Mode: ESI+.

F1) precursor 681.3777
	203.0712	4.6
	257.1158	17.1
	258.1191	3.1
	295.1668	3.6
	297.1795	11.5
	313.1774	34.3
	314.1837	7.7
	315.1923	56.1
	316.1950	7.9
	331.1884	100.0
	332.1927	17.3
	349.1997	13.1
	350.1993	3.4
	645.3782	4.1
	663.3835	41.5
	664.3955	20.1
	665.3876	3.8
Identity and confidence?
Best ion formula, uncertain: C36H57O12+. This scan alone may not settle the call. (p = 0.63). Elutes at 16.1 min.
Peak formulas, by exact mass: 203.0712 C12H11O3+; 257.1158 C16H17O3+; 313.1774 C20H25O3+; 315.1923 C20H27O3+; 331.1884 C20H27O4+; 349.1997 C20H29O5+

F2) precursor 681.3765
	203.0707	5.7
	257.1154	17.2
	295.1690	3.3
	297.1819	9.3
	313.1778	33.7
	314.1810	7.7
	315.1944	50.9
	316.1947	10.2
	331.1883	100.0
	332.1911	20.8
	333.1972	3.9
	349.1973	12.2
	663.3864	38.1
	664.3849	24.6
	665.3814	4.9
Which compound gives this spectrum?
Best ion formula, uncertain: C36H57O12+. This scan alone may not settle the call. (p = 0.65). Elutes at 16.1 min.
Peak formulas, by exact mass: 203.0707 C12H11O3+; 257.1154 C16H17O3+; 297.1819 C20H25O2+; 313.1778 C20H25O3+; 315.1944 C20H27O3+; 331.1883 C20H27O4+

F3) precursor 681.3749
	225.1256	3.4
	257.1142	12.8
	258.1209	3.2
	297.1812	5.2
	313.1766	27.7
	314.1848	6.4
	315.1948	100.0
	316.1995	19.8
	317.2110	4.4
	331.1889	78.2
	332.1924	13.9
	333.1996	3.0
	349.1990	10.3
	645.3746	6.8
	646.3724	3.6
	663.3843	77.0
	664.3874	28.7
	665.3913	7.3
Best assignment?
Best ion formula, uncertain: C36H57O12+. This scan alone may not settle the call. (p = 0.70). Elutes at 16.4 min.
Peak formulas, by exact mass: 257.1142 C16H17O3+; 297.1812 C20H25O2+; 313.1766 C20H25O3+; 315.1948 C20H27O3+; 317.2110 C20H29O3+; 331.1889 C20H27O4+; 349.1990 C20H29O5+

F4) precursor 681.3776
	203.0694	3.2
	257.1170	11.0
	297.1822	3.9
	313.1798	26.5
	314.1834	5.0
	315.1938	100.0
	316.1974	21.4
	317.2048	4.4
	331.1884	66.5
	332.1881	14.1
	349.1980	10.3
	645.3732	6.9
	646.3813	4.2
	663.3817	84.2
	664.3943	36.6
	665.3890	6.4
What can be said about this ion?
Best ion formula, uncertain: C36H57O12+. This scan alone may not settle the call. (p = 0.73). Elutes at 16.5 min.
Peak formulas, by exact mass: 257.1170 C16H17O3+; 313.1798 C20H25O3+; 315.1938 C20H27O3+; 331.1884 C20H27O4+

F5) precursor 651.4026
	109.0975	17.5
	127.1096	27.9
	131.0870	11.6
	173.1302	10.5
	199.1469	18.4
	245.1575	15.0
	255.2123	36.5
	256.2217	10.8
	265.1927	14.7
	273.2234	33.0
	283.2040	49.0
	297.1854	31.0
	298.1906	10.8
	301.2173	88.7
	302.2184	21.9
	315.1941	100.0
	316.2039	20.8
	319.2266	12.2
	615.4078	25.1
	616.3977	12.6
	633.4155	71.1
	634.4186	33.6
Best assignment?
A weak lead: PA 33:5;O, C36H61O9P, [M+H-H2O]+. (p = 0.57). Elutes at 17.3 min.
Peak formulas, by exact mass: 131.0870 C10H11+; 199.1469 C15H19+; 255.2123 C19H27+; 273.2234 C19H29O+; 301.2173 C20H29O2+; 319.2266 C20H31O3+

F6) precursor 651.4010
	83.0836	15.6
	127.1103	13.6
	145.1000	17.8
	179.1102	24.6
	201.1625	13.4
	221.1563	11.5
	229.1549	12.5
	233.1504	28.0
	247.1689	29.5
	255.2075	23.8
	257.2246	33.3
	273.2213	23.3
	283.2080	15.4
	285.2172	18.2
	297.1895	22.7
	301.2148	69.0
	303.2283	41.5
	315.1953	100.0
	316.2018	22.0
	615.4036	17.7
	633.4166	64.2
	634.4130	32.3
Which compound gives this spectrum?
Best ion formula, uncertain: C36H59O10+. This spectrum alone may not be enough to confirm it. (p = 0.67). Elutes at 17.4 min.
Peak formulas, by exact mass: 83.0836 C6H11+; 127.1103 C8H15O+; 145.1000 C11H13+; 201.1625 C15H21+; 247.1689 C16H23O2+; 255.2075 C19H27+; 257.2246 C19H29+; 273.2213 C19H29O+; 283.2080 C20H27O+; 297.1895 C13H29O7+; 301.2148 C20H29O2+; 303.2283 C20H31O2+; 315.1953 C20H27O3+

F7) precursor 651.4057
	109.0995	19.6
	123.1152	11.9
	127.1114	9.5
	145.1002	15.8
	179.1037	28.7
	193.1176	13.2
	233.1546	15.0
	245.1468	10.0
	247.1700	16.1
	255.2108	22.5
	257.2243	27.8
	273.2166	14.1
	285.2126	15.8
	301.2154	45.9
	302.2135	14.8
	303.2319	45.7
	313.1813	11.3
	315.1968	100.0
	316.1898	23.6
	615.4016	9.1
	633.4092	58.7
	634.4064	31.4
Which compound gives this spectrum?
Best ion formula, uncertain: C36H59O10+. This spectrum alone may not be enough to confirm it. (p = 0.52). Elutes at 17.5 min.
Peak formulas, by exact mass: 109.0995 C8H13+; 123.1152 C9H15+; 127.1114 C8H15O+; 145.1002 C11H13+; 233.1546 C15H21O2+; 247.1700 C16H23O2+; 255.2108 C19H27+; 257.2243 C19H29+; 301.2154 C20H29O2+; 303.2319 C20H31O2+; 313.1813 C20H25O3+; 315.1968 C20H27O3+

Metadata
Sample origin: Eremophila platycalyx
Instrument: micrOTOF-Q II
Setting: eremean
Material: leaf extract
Phylogenetic clade: h11
Study: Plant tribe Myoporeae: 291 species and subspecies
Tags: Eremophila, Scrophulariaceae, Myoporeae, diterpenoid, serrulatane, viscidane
